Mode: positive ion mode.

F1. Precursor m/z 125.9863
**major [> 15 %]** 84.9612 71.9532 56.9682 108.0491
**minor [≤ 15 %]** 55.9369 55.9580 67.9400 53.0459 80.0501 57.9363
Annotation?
Likely inorganic or metal-containing ion. (p = 0.80). RT 919 s.

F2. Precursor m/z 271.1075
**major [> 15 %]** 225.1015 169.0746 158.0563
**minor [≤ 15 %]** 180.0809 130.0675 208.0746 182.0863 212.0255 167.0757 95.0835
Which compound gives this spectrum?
Losses from the precursor: CH2O2 to 225.1015. Candidate ion formulas, none certain: C15H15N2O3+ (score 0.97, explains 47%). Top candidate: [M+H]+ of C15H14N2O3. Under C15H15N2O3+: main product ions: 225.1015 C14H13N2O+, 208.0746 C14H10NO+, 180.0809 C13H10N+. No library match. RT 931 s.

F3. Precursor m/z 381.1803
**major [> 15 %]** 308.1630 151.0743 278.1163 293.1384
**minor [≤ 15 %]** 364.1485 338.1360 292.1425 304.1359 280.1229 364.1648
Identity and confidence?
[M+H]+ of C22H24N2O4; a weak lead is CCCOc1ccc(C2NC(C(=O)O)Cc3c2[nH]c2ccccc32)cc1OC or something close to it. This scan alone may not settle the call. (p = 0.61). RT 937 s.
Chance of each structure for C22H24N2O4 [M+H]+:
- 0.04 CCCOc1ccc(C2NC(C(=O)O)Cc3c2[nH]c2ccccc32)cc1OC
- 0.04 CCOc1ccc(C2NC(C(=O)O)Cc3c2[nH]c2ccccc32)c(OCC)c1
- 0.03 COc1cc(C2NC(C(=O)O)Cc3c2[nH]c2ccccc32)ccc1OC(C)C
- 0.03 CCOc1ccc(C2NC(C(=O)O)Cc3c2[nH]c2ccccc32)cc1OCC
- 0.86 something else
Peaks:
- 278.1163 C18H16NO2+
- 292.1425 C15H20N2O4+•
- 304.1359 C20H18NO2+ loss of C2H7NO2
- 308.1630 C20H22NO2+ loss of C2H3NO2

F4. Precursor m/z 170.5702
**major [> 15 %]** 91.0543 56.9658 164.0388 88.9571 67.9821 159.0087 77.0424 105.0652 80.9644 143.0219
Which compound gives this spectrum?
No confident formula. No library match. RT 939 s.

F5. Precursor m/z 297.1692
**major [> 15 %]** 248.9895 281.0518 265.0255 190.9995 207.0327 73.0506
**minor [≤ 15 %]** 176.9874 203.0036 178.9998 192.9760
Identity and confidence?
Likely siloxane background ion. (p = 0.95). RT 936 s.

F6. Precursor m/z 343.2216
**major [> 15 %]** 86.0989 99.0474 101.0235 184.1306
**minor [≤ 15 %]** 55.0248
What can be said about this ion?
Tentative composition C17H31N2O5+. This scan alone may not settle the call. Some main peaks are unassigned, so the spectrum may be mixed. RT 935 s.

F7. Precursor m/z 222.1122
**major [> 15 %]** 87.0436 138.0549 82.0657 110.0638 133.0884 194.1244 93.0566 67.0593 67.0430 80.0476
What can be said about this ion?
Ion C12H16NO3+, likely [M+H]+ of C12H15NO3; structure open. (p = 0.87). RT 918 s.
Chance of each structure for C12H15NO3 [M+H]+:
- 0.08 Cc1c(C(=O)O)[nH]c2c1C(=O)CC(C)(C)C2
- 0.04 Cc1ccc(C=O)n1C1C(=O)OC(C)C1C (in silico)
- 0.03 CC1Cc2ccc(C=O)n2CC(=O)OC1C (in silico)
- 0.85 something else
Peaks:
- 82.0657 C5H8N+
- 87.0436 C4H7O2+
- 93.0566 C6H7N+•
- 138.0549 C7H8NO2+ loss of C5H8O

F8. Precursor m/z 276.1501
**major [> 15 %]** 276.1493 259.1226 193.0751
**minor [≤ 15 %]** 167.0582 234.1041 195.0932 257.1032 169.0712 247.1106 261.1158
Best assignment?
Ion C18H18N3+, likely [M+H]+ of C18H17N3; structure open. This scan alone may not settle the call. (p = 0.76). RT 938 s.
Peaks:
- 193.0751 C13H9N2+ loss of C5H9N
- 195.0932 C13H11N2+ loss of C5H7N
- 234.1041 C15H12N3+ loss of C3H6
- 247.1106 C16H13N3+•
- 259.1226 C18H15N2+ loss of NH3
- 276.1493 C18H18N3+ (precursor)

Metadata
Source given for the study: vinegar
MS platform: Agilent 5977B,  TripleTOF5600
This injection: material: commercial vinegar
Dataset: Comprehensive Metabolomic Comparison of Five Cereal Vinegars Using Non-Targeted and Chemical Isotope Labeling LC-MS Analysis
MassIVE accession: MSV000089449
